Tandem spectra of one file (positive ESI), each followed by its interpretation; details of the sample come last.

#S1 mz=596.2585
{"peaks": [[126.0222, 15, "C2H8NO3S+"], [199.1491, 7, "C15H19+"], [208.0649, 11, "C7H14NO4S+"], [209.1327, 5, "C16H17+"], [211.1490, 3], [213.1652, 8, "C16H21+"], [227.1437, 13, "C16H19O+"], [227.1797, 6, "C17H23+"], [295.2450, 3], [319.2444, 14], [320.2468, 4], [337.2551, 45], [338.2585, 13], [462.2696, 100], [463.2733, 29], [464.2701, 8, "C22H42NO7S+"], [480.2800, 5], [536.2391, 6], [554.2479, 89, "C24H44NO9S2+ (loss of C2H2O)"], [555.2520, 24], [556.2503, 8], [572.2590, 22], [573.2610, 7]]}
Which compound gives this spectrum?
C26H46NO10S2+; most likely C26H45NO10S2 as [M+H]+. No structure assigned. (p = 0.88). Elutes at 240 s.
Possible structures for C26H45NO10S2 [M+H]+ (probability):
- 3-Sulfocholyltaurine, CC(CCC(=O)NCCS(=O)(=O)O)C1CCC2C3C(O)CC4CC(OS(=O)(=O)O)CCC4(C)C3CC(O)C12C, p=0.45
- CC(CCC(=O)NCCS(=O)(=O)O)C1CCC2C3C(OS(=O)(=O)O)CC4CC(O)CCC4(C)C3CC(O)C12C, p=0.07
- not listed, p=0.48

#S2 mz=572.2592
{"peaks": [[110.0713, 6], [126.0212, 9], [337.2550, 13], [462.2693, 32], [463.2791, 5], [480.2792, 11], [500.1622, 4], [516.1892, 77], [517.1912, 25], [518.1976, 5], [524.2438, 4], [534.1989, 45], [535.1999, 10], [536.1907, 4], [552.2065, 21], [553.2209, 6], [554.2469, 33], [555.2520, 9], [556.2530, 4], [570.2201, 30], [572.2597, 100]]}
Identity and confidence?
Neutral losses: H2O to 554.2469. Low-mass fragments fit 110.0713 C5H8N3+. No formula scored well. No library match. Elutes at 262 s.

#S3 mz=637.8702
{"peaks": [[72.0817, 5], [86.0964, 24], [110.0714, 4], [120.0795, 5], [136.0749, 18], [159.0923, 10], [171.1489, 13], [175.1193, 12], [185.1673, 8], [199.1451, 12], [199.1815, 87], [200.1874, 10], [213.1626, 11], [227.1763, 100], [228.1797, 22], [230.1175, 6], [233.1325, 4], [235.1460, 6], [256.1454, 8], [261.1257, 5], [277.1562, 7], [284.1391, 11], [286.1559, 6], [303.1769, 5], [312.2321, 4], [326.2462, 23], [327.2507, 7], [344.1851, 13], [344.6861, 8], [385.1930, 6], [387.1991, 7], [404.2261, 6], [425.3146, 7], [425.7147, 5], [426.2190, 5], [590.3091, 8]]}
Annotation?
Low-mass fragments fit 159.0923 C10H11N2+, 86.0964 C5H12N+, 72.0817 C4H10N+. Possible markers: 86.0964 (leucine or isoleucine immonium). No formula scored well. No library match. Elutes at 236 s.

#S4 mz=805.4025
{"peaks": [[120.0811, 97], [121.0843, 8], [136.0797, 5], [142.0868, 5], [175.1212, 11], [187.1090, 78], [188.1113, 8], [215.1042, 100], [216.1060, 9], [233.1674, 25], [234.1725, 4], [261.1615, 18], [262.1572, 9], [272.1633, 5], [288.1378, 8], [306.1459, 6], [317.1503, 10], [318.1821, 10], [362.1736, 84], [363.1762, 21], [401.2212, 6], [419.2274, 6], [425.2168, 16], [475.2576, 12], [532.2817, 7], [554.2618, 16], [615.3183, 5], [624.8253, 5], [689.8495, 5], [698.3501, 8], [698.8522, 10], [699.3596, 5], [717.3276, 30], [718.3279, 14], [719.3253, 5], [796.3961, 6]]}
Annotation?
Low-mass fragments fit 142.0868 C7H12NO2+. No formula scored well. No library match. Elutes at 259 s.

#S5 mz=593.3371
{"peaks": [[343.1674, 79, "C19H23N2O4+"], [344.1746, 100, "C19H24N2O4+•"], [345.1785, 20], [466.2358, 3], [467.2443, 4], [468.2520, 22], [469.2608, 18, "C28H37O6+"], [470.2589, 3], [554.2551, 4], [570.2429, 5], [591.3210, 9], [593.3376, 29, "C33H45N4O6+ precursor"]]}
Annotation?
C33H45N4O6+; most likely C33H44N4O6 as [M+H]+. No structure assigned. (p = 0.73). Elutes at 249 s.
Possible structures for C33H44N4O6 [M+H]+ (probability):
- CCC1=C(C)C(Cc2[nH]c(C=C3N=C(CC4NC(=O)C(C)C4CC)C(C)=C3CCC(=O)O)c(CCC(=O)O)c2C)NC1=O (in silico), p=0.16
- not listed, p=0.84

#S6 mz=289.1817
{"peaks": [[93.0711, 4], [111.0434, 8, "C6H7O2+"], [123.0796, 8], [135.0796, 7], [149.0985, 6], [151.0758, 74, "C9H11O2+"], [152.0805, 9], [159.0828, 6], [159.1174, 4], [161.0986, 4], [162.0660, 8], [163.0778, 9], [163.1138, 12], [173.0956, 14, "C12H13O+"], [174.0699, 5], [175.0781, 13], [175.1115, 9, "C12H15O+"], [176.0837, 23, "C11H12O2+•"], [177.0927, 41], [187.1116, 5, "C13H15O+"], [188.0843, 10, "C12H12O2+•"], [189.0918, 13, "C12H13O2+"], [190.0998, 8], [191.1077, 100, "C12H15O2+ (loss of C6H10O)"], [192.1099, 13], [201.0948, 5], [203.1083, 18, "C13H15O2+ (loss of C5H10O)"], [205.1217, 8, "C13H17O2+ (loss of C5H8O)"], [215.1040, 10], [216.1139, 8], [256.1490, 6], [271.1733, 5]]}
Which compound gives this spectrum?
C18H25O3+; most likely C18H24O3 as [M+H]+. No structure assigned. (p = 0.87). Elutes at 274 s.

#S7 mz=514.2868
{"peaks": [[126.0226, 57, "C2H8NO3S+"], [147.1175, 9, "C11H15+"], [157.1027, 12], [159.1164, 10, "C12H15+"], [175.1132, 7], [197.1331, 8, "C15H17+"], [199.1494, 17, "C15H19+"], [208.0647, 16, "C7H14NO4S+ (piece *C(C)CCC(=O)NCCS(=O)(=O)O)"], [209.1350, 8], [211.1494, 8, "C16H19+"], [213.1637, 8, "C16H21+"], [225.1645, 13, "C17H21+"], [227.1438, 27, "C16H19O+"], [228.1486, 8], [229.1611, 7], [235.1488, 10, "C18H19+"], [241.1570, 7], [243.1394, 10, "C16H19O2+"], [253.1617, 10, "C15H25OS+"], [307.2433, 15, "C23H31+"], [317.2280, 33, "C24H29+"], [318.2327, 10], [325.2540, 7, "C23H33O+"], [335.2397, 100, "C21H35OS+"], [336.2435, 30], [337.2486, 6], [353.2505, 67, "C21H37O2S+"], [354.2535, 18], [371.2609, 11], [372.2686, 6], [460.2552, 37, "C26H38NO4S+ (loss of 3 H2O)"], [461.2574, 16], [462.2610, 6], [478.2650, 39, "C26H40NO5S+ (loss of 2 H2O)"], [479.2686, 11], [496.2757, 12, "C26H42NO6S+ (loss of H2O)"]]}
Annotation?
[M+H]+ of C26H43NO7S, probably 7-oxo-taurodeoxycholate, CC(CCC(=O)NCCS(=O)(=O)O)C1CCC2C3C(=O)CC4CC(O)CCC4(C)C3CC(O)C12C. (p = 0.70). Elutes at 247 s.
Possible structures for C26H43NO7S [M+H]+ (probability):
- 7-oxo-taurodeoxycholate, CC(CCC(=O)NCCS(=O)(=O)O)C1CCC2C3C(=O)CC4CC(O)CCC4(C)C3CC(O)C12C, p=0.70
- not listed, p=0.30

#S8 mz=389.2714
{"peaks": [[119.0851, 12, "C9H11+"], [133.1013, 27, "C10H13+"], [143.0858, 15, "C11H11+"], [145.1025, 25], [157.1016, 27, "C12H13+"], [159.1169, 16, "C12H15+"], [169.1019, 18, "C13H13+"], [171.1180, 15, "C13H15+"], [173.1321, 11, "C13H17+"], [175.1137, 16], [183.1182, 20, "C14H15+"], [185.1332, 19, "C14H17+"], [193.1238, 15, "C12H17O2+"], [197.1349, 29], [199.1505, 13], [209.1321, 19, "C16H17+"], [211.1501, 21], [217.1604, 12, "C15H21O+"], [223.1481, 18], [225.1285, 14], [225.1642, 17, "C17H21+"], [227.1439, 30, "C16H19O+"], [229.1604, 15, "C16H21O+"], [235.1489, 22], [243.1407, 15], [245.1552, 20, "C16H21O2+"], [253.1592, 17], [271.1725, 18], [297.1862, 15], [311.2033, 14], [317.2288, 26, "C24H29+ (loss of H8O4)"], [335.2400, 66], [336.2424, 19], [353.2498, 100, "C24H33O2+ (loss of 2 H2O)"], [354.2508, 16], [371.2593, 32, "C24H35O3+ (loss of H2O)"]]}
Annotation?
[M+H-H2O]+ of C24H38O5, probably 7-Ketodeoxycholic acid, CC(CCC(=O)O)C1CCC2C3C(=O)CC4CC(O)CCC4(C)C3CC(O)C12C. (p = 0.74). Elutes at 293 s.
Possible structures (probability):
- 7-Ketodeoxycholic acid, CC(CCC(=O)O)C1CCC2C3C(=O)CC4CC(O)CCC4(C)C3CC(O)C12C as [M+H-H2O]+, p=0.74
- 9(11),(5beta)-Cholenic acid-3alpha-ol-12-one, CC(CCC(=O)O)C1CCC2C3CCC4CC(O)CCC4(C)C3=CC(=O)C12C as [M+H]+, p=0.04
- not listed, p=0.22

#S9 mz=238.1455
{"peaks": [[109.0650, 5, "C7H9O+"], [119.0843, 6], [136.1131, 32, "C9H14N+"], [137.0962, 8, "C9H13O+"], [148.0754, 30, "C9H10NO+ (loss of C4H10O2)"], [149.0845, 5], [150.1299, 7], [178.1234, 100, "C11H16NO+ (loss of C2H4O2)"], [179.1280, 5], [238.1457, 11, "C13H20NO3+ precursor"]]}
What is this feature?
C13H20NO3+; most likely C13H19NO3 as [M+H]+. No structure assigned. (p = 0.85). Elutes at 300 s.

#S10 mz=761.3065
{"peaks": [[299.1407, 100, "C17H19N2O3+"], [300.1439, 21], [475.1747, 36], [476.1776, 10]]}
Which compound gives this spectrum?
[M+H]+ of C39H44N4O12; a weak lead is Bilirubin glucuronide, C=CC1=C(C)C(=Cc2[nH]c(Cc3[nH]c(C=C4NC(=O)C(C)=C4C=C)c(C)c3CCC(=O)O)c(CCC(=O)OC3OC(C(=O)O)C(O)C(O)C3O)c2C)NC1=O or something close to it. (p = 0.53). Elutes at 328 s.
Possible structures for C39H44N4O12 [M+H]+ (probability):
- Bilirubin glucuronide, C=CC1=C(C)C(=Cc2[nH]c(Cc3[nH]c(C=C4NC(=O)C(C)=C4C=C)c(C)c3CCC(=O)O)c(CCC(=O)OC3OC(C(=O)O)C(O)C(O)C3O)c2C)NC1=O, p=0.23
- mono(glucosyluronic acid)bilirubin, C=CC1=C(C)C(=Cc2[nH]c(Cc3[nH]c(C=C4NC(=O)C(C)=C4C=C)c(C)c3CCC(=O)OC3OC(C(=O)O)C(O)C(O)C3O)c(CCC(=O)O)c2C)NC1=O, p=0.21
- C=CC1=C(C)C(=Cc2[nH]c(Cc3[nH]c(C=C4NC(=O)C(C)=C4C=C)c(C)c3CCC(=O)O)c(CCC(=O)OC3C(O)C(O)OC(C(=O)O)C3O)c2C)NC1=O, p=0.03
- C=CC1=C(C)C(=Cc2[nH]c(Cc3[nH]c(C=C4NC(=O)C(C)=C4C=C)c(C)c3CCC(=O)O)c(CCC(=O)OC3C(O)OC(C(=O)O)C(O)C3O)c2C)NC1=O, p=0.03
- not listed, p=0.50

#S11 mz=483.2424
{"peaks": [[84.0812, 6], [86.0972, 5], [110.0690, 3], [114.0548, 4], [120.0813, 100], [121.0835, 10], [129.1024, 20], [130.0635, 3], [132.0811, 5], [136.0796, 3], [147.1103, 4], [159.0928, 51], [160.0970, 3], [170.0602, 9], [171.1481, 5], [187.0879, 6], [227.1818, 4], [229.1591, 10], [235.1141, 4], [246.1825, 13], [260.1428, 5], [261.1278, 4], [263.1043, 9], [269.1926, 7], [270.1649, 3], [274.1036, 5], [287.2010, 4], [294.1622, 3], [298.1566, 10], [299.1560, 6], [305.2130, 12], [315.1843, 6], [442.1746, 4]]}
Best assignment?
Low-mass fragments fit 132.0811 C9H10N+, 86.0972 C5H12N+, 84.0812 C5H10N+. No formula scored well. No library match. Elutes at 235 s.

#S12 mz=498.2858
{"peaks": [[88.0398, 6, "C3H6NO2+"], [98.9851, 10, "H4O4P+"], [155.0101, 20, "C3H8O5P+"], [173.0221, 9, "C3H10O6P+"], [239.2387, 7, "C16H31O+"], [313.2762, 100, "C19H37O3+"], [314.2773, 27], [315.2833, 6], [326.2713, 16, "C19H36NO3+"], [393.2398, 6, "C19H38O6P+"], [457.2347, 3]]}
Which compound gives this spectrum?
Probably LPS 16:0, C22H44NO9P, as [M+H]+. (p = 0.76). Elutes at 380 s.

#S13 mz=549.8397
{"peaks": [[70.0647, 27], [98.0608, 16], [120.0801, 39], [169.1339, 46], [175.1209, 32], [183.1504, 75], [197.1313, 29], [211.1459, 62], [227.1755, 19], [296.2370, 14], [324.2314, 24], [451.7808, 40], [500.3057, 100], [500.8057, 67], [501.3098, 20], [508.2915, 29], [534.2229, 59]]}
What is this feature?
Low-mass fragments fit 98.0608 C5H8NO+, 70.0647 C4H8N+. Possible markers: 70.0647 (proline immonium). No formula scored well. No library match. Elutes at 246 s.

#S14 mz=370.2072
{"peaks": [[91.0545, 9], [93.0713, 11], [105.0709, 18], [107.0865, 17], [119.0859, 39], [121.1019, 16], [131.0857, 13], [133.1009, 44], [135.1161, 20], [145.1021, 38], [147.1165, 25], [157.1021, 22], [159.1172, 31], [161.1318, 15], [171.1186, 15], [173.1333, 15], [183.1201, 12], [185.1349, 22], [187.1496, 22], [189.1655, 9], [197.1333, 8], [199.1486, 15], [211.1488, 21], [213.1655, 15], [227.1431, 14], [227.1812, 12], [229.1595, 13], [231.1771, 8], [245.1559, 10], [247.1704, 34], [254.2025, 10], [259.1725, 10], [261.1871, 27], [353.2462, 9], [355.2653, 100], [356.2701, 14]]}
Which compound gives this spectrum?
Low-mass fragments fit 173.1333 C13H17+, 159.1172 C12H15+, 157.1021 C12H13+, 147.1165 C11H15+, 145.1021 C11H13+, 133.1009 C10H13+, 131.0857 C10H11+, 121.1019 C9H13+, 119.0859 C9H11+, 107.0865 C8H11+, 105.0709 C8H9+, 91.0545 C7H7+. No formula scored well. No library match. Elutes at 311 s.

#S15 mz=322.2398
{"peaks": [[122.0590, 4], [136.0782, 7], [179.1346, 8], [262.2207, 9], [290.2126, 46, "C18H28NO2+ (loss of CH4O)"], [291.2164, 15], [322.2396, 100, "C19H32NO3+ precursor"]]}
Best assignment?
C19H32NO3+; most likely C19H31NO3 as [M+H]+. No structure assigned. This scan alone may not settle the call. (p = 0.91). Elutes at 290 s.
Possible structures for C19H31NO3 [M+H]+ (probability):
- Penicolinate D, COC(=O)c1ccc(CCCCCCCCCCC(C)O)cn1, p=0.09
- CCCCCCCCC1CCC(O)c2[nH]c(C)c(OC)c(=O)c21, p=0.03
- not listed, p=0.88

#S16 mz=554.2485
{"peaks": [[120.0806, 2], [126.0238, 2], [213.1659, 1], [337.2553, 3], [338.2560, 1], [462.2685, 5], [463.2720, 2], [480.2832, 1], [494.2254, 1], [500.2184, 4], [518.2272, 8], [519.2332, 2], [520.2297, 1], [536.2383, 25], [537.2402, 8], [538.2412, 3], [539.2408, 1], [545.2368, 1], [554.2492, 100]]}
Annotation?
Neutral losses: H2O to 536.2383, 2 H2O to 518.2272. No formula scored well. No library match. Elutes at 238 s.

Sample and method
Organism: Mus musculus
Mass spectrometer: impact
Sample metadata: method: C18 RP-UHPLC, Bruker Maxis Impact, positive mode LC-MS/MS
